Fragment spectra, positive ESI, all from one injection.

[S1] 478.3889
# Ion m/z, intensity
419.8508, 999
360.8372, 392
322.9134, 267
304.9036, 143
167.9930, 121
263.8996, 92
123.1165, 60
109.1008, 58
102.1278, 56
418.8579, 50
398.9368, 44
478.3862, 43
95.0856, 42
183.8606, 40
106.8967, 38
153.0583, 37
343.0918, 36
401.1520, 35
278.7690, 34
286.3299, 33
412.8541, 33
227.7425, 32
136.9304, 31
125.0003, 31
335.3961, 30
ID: Fragments with one fitting formula: 123.1165 C9H15+, 109.1008 C8H13+, 102.1278 C6H16N+. Eluted at 5363 s.

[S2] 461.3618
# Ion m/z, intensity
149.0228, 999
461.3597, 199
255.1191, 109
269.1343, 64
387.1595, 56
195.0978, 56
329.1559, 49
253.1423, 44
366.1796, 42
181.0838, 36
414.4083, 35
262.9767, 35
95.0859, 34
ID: Ion C29H49O4+, likely [M+H]+ of C29H48O4; structure open. A better scan would help confirm this. Eluted at 5402 s.
Candidates for C29H48O4 [M+H]+, with the chance of each: 1-O-decyl 2-O-undecyl benzene-1,2-dicarboxylate, CCCCCCCCCCCOC(=O)c1ccccc1C(=O)OCCCCCCCCCC: 0.11 | 2-henicosoxycarbonylbenzoic acid, CCCCCCCCCCCCCCCCCCCCCOC(=O)c1ccccc1C(=O)O: 0.10 | not listed: 0.79

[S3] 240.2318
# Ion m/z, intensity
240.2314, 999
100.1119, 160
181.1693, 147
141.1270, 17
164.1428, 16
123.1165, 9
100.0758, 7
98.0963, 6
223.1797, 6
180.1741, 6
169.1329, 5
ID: Main product ions: 141.1270 C9H17O+, 123.1165 C9H15+, 100.1119 C6H14N+, 100.0758 C5H10NO+, 98.0963 C6H12N+. Tentative composition C15H30NO+. Eluted at 5322 s.

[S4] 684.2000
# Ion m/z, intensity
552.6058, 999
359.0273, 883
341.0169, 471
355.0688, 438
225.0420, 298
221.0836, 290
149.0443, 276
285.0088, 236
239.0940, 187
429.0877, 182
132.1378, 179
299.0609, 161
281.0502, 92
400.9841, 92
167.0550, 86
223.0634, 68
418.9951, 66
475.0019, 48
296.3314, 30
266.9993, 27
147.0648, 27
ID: Likely siloxane background ion. Eluted at 5330 s.

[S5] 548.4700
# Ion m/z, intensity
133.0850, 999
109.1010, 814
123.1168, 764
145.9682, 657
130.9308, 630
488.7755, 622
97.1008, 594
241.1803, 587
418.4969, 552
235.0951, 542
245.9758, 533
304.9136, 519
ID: Tentative composition C34H62NO4+. A better scan would help confirm this. Eluted at 5392 s.

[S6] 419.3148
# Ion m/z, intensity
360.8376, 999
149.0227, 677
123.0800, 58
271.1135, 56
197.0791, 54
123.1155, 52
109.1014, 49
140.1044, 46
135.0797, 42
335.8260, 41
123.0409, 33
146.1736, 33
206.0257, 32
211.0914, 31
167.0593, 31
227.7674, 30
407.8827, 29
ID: Peaks explained: 149.0227 C8H5O3+, 123.0800 C8H11O+, 109.1014 C8H13+. Ion C26H43O4+, likely [M+H]+ of C26H42O4; structure open. Eluted at 5405 s.

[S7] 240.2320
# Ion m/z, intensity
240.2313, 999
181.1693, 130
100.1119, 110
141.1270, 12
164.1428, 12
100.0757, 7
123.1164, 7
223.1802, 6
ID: Tentative composition C15H30NO+. Eluted at 5388 s.

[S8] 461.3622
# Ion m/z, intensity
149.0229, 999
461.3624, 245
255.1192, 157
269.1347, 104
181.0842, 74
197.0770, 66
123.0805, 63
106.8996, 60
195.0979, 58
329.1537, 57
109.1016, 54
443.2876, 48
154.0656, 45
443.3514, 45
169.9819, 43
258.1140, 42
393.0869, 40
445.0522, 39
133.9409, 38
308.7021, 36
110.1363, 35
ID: Tentatively 1-O-decyl 2-O-(9-methyldecyl) benzene-1,2-dicarboxylate, CCCCCCCCCCOC(=O)c1ccccc1C(=O)OCCCCCCCCC(C)C or a related isomer (C29H48O4, [M+H]+). Class: Benzene and substituted derivatives. A better scan would help confirm this. Eluted at 5335 s.
Candidates for C29H48O4 [M+H]+, with the chance of each: 1-O-decyl 2-O-undecyl benzene-1,2-dicarboxylate, CCCCCCCCCCCOC(=O)c1ccccc1C(=O)OCCCCCCCCCC: 0.22 | CCCCCCCCCCCCCCOC(=O)c1ccccc1C(=O)OC(C(C)C)C(C)C: 0.04 | 2-O-heptan-2-yl 1-O-tetradecyl benzene-1,2-dicarboxylate, CCCCCCCCCCCCCCOC(=O)c1ccccc1C(=O)OC(C)CCCCC: 0.03 | 1-O-decyl 2-O-(9-methyldecyl) benzene-1,2-dicarboxylate, CCCCCCCCCCOC(=O)c1ccccc1C(=O)OCCCCCCCCC(C)C: 0.03 | not listed: 0.68

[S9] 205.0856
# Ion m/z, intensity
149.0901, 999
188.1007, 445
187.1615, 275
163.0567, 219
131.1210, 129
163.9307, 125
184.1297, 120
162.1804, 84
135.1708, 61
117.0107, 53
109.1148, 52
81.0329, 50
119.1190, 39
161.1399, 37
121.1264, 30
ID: Tentative composition C12H13O3+. A better scan would help confirm this. Some main peaks are unassigned, so the spectrum may be mixed. Eluted at 5295 s.

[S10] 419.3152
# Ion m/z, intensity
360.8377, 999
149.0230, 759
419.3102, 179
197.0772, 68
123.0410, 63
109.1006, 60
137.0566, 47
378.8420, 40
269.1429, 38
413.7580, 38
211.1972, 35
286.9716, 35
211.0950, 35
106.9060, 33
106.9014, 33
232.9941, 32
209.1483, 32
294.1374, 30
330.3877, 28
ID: Tentative composition C26H43O4+. A better scan would help confirm this. Eluted at 5338 s.

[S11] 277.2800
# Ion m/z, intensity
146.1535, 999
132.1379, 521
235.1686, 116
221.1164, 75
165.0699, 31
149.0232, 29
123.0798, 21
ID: No annotation. Eluted at 5306 s.

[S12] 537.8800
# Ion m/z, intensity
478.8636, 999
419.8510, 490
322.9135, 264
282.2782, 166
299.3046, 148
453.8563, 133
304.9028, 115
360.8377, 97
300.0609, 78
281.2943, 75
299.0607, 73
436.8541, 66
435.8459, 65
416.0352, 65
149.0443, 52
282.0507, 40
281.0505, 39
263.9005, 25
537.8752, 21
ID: Likely inorganic or metal-containing ion. Eluted at 5371 s.

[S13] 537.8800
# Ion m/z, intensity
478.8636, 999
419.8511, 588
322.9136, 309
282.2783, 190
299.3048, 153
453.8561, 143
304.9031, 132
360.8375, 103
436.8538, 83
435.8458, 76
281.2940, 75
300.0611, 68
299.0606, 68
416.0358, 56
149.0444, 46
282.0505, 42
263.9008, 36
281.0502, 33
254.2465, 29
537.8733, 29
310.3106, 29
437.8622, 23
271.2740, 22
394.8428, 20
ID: Likely inorganic or metal-containing ion. Eluted at 5305 s.

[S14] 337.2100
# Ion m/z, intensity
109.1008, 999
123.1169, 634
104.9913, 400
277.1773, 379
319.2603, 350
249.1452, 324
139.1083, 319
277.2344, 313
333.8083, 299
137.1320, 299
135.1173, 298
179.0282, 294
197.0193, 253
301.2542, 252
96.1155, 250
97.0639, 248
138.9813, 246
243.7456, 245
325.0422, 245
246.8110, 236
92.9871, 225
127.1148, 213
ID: Fragments with one fitting formula: 137.1320 C10H17+, 135.1173 C10H15+, 123.1169 C9H15+, 109.1008 C8H13+. Eluted at 5408 s.

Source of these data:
Species: Homo sapiens
Mass spectrometer: LTQ Orbitrap Velos
Run details: time: 24 h; treatment: icMERS-CoV infection; material: primary lung fibroblasts; method: lipidomics LC-MS/MS, HSST3 column, positive mode
Title: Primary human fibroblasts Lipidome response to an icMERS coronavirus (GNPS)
